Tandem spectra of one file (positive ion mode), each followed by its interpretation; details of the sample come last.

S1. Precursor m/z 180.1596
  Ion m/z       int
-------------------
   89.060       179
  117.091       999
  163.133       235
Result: Tentatively Diethylene glycol diethyl ether, CCOCCOCCOCC (C8H18O3, [M+NH4]+). RT = 4.6 min.
Candidates for C8H18O3 [M+NH4]+, with the chance of each: Diethylene glycol diethyl ether, CCOCCOCCOCC 0.54; 2,2-diethoxy-1-methoxypropane, CCOC(C)(COC)OCC 0.11; 1,1,2-triethoxyethane, CCOCC(OCC)OCC 0.03; 1,1-diethoxy-2-methoxypropane, CCOC(OCC)C(C)OC 0.03; not listed 0.29
Annotated peaks: m/z 89.060 C4H9O2+ (loss of C4H13NO); m/z 117.091 C6H13O2+ (loss of C2H9NO); m/z 163.133 C8H19O3+ (loss of NH3)

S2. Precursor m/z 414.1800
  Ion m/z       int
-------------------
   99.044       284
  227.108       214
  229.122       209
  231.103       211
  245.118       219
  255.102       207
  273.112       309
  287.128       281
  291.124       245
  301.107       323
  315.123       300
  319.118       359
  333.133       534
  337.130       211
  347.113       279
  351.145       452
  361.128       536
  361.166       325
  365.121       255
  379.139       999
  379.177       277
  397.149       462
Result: Likely metal adduct ion. RT = 4.7 min

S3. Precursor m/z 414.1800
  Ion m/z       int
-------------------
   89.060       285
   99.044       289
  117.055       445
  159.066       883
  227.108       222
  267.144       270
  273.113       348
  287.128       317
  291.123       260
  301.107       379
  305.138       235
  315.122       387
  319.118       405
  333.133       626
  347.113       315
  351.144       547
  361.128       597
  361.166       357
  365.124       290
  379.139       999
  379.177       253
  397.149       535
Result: Likely metal adduct ion. This scan alone may not settle the call. RT = 4.8 min

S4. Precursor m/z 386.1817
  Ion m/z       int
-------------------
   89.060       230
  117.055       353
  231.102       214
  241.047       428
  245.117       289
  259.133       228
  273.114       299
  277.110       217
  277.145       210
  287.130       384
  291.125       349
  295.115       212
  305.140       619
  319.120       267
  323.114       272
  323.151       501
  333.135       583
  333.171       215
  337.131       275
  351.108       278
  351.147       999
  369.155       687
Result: C18H28NO8+; most likely C18H24O8 as [M+NH4]+. No structure assigned. This scan alone may not settle the call. RT = 4.8 min.
Annotated peaks: m/z 89.060 C4H9O2+; m/z 117.055 C5H9O3+; m/z 245.117 C15H17O3+; m/z 259.133 C16H19O3+; m/z 287.130 C17H19O4+ (loss of CH9NO4); m/z 305.140 C17H21O5+ (loss of CH7NO3); m/z 323.114 C16H19O7+ (loss of C2H9NO); m/z 333.135 C18H21O6+ (loss of 2 H2O + NH3); m/z 369.155 C18H25O8+ (loss of NH3)

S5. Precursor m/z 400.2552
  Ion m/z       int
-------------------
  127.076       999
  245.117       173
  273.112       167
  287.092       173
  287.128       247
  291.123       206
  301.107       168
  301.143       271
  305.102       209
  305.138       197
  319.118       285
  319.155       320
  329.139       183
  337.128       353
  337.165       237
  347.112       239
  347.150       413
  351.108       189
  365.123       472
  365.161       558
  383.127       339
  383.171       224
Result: The ion is C17H38NO9+. This scan alone may not settle the call. Much of the strong signal is not assigned to this ion. RT = 4.9 min

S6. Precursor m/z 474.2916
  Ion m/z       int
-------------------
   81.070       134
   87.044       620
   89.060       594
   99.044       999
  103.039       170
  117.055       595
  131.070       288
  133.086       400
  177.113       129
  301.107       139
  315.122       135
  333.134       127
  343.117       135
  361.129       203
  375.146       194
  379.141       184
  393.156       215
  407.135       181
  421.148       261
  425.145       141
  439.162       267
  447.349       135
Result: C20H44NO11+; most likely C20H40O11 as [M+NH4]+. No structure assigned. This scan alone may not settle the call. RT = 4.9 min.
Candidates for C20H40O11 [M+NH4]+, with the chance of each: CC(=O)OCCOCCOCCOCCOCCOCCOCCOCCOCCO (in silico) 0.21; not listed 0.79
Annotated peaks: m/z 81.070 C6H9+; m/z 87.044 C4H7O2+; m/z 89.060 C4H9O2+; m/z 99.044 C5H7O2+; m/z 103.039 C4H7O3+; m/z 117.055 C5H9O3+; m/z 131.070 C6H11O3+; m/z 133.086 C6H13O3+; m/z 177.113 C8H17O4+

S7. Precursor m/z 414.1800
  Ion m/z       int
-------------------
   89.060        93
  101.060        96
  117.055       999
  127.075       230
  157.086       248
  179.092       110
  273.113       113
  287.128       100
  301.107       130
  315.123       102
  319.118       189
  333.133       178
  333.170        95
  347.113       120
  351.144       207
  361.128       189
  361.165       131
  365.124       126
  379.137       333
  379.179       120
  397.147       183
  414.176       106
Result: Likely metal adduct ion. This scan alone may not settle the call. RT = 5.1 min

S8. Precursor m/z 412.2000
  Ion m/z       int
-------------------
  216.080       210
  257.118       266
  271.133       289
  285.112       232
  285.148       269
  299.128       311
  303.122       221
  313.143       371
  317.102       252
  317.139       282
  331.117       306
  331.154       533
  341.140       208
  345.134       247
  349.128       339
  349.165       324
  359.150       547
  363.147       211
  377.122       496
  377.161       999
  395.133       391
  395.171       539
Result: No formula scored well. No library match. RT = 5.1 min

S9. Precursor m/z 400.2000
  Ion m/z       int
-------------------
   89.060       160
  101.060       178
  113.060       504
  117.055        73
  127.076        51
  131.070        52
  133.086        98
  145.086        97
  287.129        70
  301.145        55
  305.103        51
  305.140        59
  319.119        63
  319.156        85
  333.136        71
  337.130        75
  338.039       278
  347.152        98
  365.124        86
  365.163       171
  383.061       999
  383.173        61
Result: Mass differences fit H2O + NH3 to 365.163. Small ions: 145.086 C7H13O3+, 133.086 C6H13O3+, 131.070 C6H11O3+, 127.076 C7H11O2+, 117.055 C5H9O3+, 113.060 C6H9O2+, 101.060 C5H9O2+, 89.060 C4H9O2+. No formula scored well. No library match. RT = 5.1 min

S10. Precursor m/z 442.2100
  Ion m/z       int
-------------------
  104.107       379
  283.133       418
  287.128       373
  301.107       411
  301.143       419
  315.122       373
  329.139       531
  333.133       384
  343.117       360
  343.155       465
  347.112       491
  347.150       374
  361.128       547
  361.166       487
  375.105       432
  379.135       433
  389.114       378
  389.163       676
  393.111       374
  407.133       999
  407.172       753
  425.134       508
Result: Mass differences fit H2O + NH3 to 407.172. Small ions: 104.107 C5H14NO+. No formula scored well. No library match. RT = 5.2 min

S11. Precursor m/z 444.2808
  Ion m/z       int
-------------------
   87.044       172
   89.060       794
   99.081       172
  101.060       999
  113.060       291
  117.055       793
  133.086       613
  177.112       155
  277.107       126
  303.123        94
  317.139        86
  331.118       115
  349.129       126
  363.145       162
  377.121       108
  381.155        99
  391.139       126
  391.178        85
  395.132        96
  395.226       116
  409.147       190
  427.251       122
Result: Tentatively CCOC(=O)CCOCCOCCOCCOCCOCCOCCOCCO or a related isomer (C19H38O10, [M+NH4]+). RT = 5.2 min.
Candidates for C19H38O10 [M+NH4]+, with the chance of each: CCOC(=O)CCOCCOCCOCCOCCOCCOCCOCCO 0.22; COCCOCCOCCOCCOCCOCCOCCOCCC(=O)OC 0.03; not listed 0.75
Annotated peaks: m/z 87.044 C4H7O2+; m/z 89.060 C4H9O2+; m/z 99.081 C6H11O+; m/z 101.060 C5H9O2+; m/z 113.060 C6H9O2+; m/z 117.055 C5H9O3+; m/z 133.086 C6H13O3+; m/z 177.112 C8H17O4+

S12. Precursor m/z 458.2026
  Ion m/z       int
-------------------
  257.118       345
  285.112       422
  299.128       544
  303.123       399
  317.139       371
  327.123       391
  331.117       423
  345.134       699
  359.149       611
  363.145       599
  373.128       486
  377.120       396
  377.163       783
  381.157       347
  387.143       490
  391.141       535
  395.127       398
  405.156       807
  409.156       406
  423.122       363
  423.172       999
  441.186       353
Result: The ion is C21H32NO10+. RT = 5.2 min.
Annotated peaks: m/z 299.128 C18H19O4+; m/z 317.139 C18H21O5+; m/z 327.123 C19H19O5+; m/z 331.117 C18H19O6+; m/z 345.134 C19H21O6+; m/z 359.149 C20H23O6+ (loss of CH9NO4); m/z 363.145 C19H23O7+ (loss of C2H9NO3); m/z 373.128 C20H21O7+ (loss of CH11NO3); m/z 387.143 C21H23O7+ (loss of H9NO3); m/z 391.141 C20H23O8+ (loss of CH9NO2); m/z 405.156 C21H25O8+ (loss of 2 H2O + NH3)

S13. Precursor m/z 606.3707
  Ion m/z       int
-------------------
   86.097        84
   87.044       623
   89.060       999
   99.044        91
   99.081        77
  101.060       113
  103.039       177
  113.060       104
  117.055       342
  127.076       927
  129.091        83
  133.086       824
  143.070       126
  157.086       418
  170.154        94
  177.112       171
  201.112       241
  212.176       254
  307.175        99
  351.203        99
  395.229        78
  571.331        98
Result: C26H56NO14+; most likely C26H52O14 as [M+NH4]+. No structure assigned. RT = 5.2 min.
Annotated peaks: m/z 87.044 C4H7O2+; m/z 89.060 C4H9O2+; m/z 99.044 C5H7O2+; m/z 99.081 C6H11O+; m/z 101.060 C5H9O2+; m/z 103.039 C4H7O3+; m/z 113.060 C6H9O2+; m/z 117.055 C5H9O3+; m/z 127.076 C7H11O2+; m/z 129.091 C7H13O2+; m/z 133.086 C6H13O3+; m/z 143.070 C7H11O3+; m/z 157.086 C8H13O3+; m/z 170.154 C10H20NO+; m/z 177.112 C8H17O4+; m/z 201.112 C10H17O4+; m/z 307.175 C14H27O7+; m/z 571.331 C26H51O13+ (loss of H2O + NH3)

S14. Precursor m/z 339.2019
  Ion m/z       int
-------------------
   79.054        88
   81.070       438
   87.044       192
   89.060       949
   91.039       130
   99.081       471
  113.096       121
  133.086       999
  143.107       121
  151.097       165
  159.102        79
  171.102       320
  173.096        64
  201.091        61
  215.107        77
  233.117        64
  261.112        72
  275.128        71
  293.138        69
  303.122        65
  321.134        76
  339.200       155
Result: C15H31O8+; most likely C15H30O8 as [M+H]+. No structure assigned. RT = 5.2 min.
Annotated peaks: m/z 79.054 C6H7+; m/z 81.070 C6H9+; m/z 87.044 C4H7O2+; m/z 89.060 C4H9O2+; m/z 91.039 C3H7O3+; m/z 99.081 C6H11O+; m/z 113.096 C7H13O+; m/z 133.086 C6H13O3+; m/z 143.107 C8H15O2+; m/z 151.097 C6H15O4+; m/z 159.102 C8H15O3+; m/z 171.102 C9H15O3+; m/z 173.096 C12H13O+; m/z 339.200 precursor

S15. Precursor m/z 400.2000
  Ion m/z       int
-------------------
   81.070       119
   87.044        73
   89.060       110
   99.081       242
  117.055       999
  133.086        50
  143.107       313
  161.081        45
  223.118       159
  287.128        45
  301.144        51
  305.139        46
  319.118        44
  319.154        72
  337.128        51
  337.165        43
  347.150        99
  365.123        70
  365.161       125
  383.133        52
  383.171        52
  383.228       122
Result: Small ions: 143.107 C8H15O2+, 133.086 C6H13O3+, 117.055 C5H9O3+, 99.081 C6H11O+, 89.060 C4H9O2+, 87.044 C4H7O2+, 81.070 C6H9+. No formula scored well. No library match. RT = 5.3 min

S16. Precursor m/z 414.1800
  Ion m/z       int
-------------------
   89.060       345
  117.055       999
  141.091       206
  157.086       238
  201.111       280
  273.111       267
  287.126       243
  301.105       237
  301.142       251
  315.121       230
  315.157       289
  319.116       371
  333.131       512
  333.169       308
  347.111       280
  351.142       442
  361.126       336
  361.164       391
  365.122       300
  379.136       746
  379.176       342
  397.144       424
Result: Likely metal adduct ion. This scan alone may not settle the call. RT = 5.3 min

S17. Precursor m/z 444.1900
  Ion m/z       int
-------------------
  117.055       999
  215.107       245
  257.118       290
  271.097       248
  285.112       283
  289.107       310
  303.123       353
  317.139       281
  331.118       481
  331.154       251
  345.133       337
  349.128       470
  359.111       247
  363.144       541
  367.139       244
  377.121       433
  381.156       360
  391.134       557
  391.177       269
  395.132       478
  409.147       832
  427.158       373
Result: Small ions: 117.055 C5H9O3+. No formula scored well. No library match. RT = 5.3 min

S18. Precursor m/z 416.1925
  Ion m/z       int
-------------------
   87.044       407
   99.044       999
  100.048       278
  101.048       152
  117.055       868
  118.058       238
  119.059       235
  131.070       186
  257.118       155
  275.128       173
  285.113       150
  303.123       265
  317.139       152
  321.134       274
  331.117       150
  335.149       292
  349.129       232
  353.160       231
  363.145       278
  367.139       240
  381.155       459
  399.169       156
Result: C19H30NO9+; most likely C19H26O9 as [M+NH4]+. No structure assigned. This scan alone may not settle the call. RT = 5.4 min.
Annotated peaks: m/z 87.044 C4H7O2+; m/z 99.044 C5H7O2+; m/z 117.055 C5H9O3+; m/z 131.070 C6H11O3+; m/z 257.118 C16H17O3+; m/z 275.128 C16H19O4+; m/z 285.113 C17H17O4+; m/z 303.123 C17H19O5+; m/z 317.139 C18H21O5+ (loss of CH9NO4); m/z 321.134 C17H21O6+ (loss of C2H9NO3); m/z 331.117 C18H19O6+ (loss of CH11NO3); m/z 335.149 C18H23O6+ (loss of CH7NO3); m/z 349.129 C18H21O7+ (loss of CH9NO2); m/z 353.160 C18H25O7+ (loss of CH5NO2); m/z 363.145 C19H23O7+ (loss of 2 H2O + NH3); m/z 367.139 C18H23O8+ (loss of CH7NO); m/z 381.155 C19H25O8+ (loss of H2O + NH3)

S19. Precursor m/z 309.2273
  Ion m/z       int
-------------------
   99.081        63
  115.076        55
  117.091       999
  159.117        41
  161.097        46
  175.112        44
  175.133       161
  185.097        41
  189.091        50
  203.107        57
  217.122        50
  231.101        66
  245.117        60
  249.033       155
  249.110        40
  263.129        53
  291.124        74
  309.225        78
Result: Tentatively PPG (5), CC(O)COC(C)COC(C)COC(C)COC(C)CO or a related isomer (C15H32O6, [M+H]+). RT = 5.4 min.
Annotated peaks: m/z 99.081 C6H11O+; m/z 115.076 C6H11O2+; m/z 117.091 C6H13O2+; m/z 159.117 C12H15+; m/z 161.097 C11H13O+; m/z 175.133 C9H19O3+; m/z 309.225 precursor

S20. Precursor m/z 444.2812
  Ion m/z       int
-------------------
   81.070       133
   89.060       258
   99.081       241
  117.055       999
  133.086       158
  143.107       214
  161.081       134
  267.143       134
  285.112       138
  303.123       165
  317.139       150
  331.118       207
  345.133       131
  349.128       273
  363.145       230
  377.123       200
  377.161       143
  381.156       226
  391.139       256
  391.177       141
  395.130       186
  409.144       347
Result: C19H42NO10+; most likely C19H38O10 as [M+NH4]+. No structure assigned. Much of the strong signal is not assigned to this ion. RT = 5.5 min

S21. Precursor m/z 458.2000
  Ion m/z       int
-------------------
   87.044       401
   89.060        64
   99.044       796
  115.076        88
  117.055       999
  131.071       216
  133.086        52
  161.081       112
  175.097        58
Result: Formula candidates: C25H32NO5S+, score 0.81. If C25H32NO5S+: main product ions: 175.097 C8H15O4+, 161.081 C7H13O4+, 131.071 C6H11O3+, 117.055 C5H9O3+, 115.076 C6H11O2+, 99.044 C5H7O2+, 87.044 C4H7O2+. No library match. RT = 5.6 min

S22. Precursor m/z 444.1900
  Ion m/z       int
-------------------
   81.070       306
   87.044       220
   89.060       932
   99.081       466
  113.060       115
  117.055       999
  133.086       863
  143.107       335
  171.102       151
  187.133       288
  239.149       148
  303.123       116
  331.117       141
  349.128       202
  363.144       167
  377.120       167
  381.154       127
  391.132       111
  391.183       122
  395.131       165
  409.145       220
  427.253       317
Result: Small ions: 171.102 C9H15O3+, 143.107 C8H15O2+, 133.086 C6H13O3+, 117.055 C5H9O3+, 113.060 C6H9O2+, 99.081 C6H11O+, 89.060 C4H9O2+, 87.044 C4H7O2+, 81.070 C6H9+. Formula candidates: C19H31N3O7P+, score 0.30. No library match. RT = 5.7 min

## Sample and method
Source given for the study: environmental samples
Mass spectrometer: Q Exactive
Extract: solid-phase extraction (PPL)
Setting: coral reef, Moorea
Material: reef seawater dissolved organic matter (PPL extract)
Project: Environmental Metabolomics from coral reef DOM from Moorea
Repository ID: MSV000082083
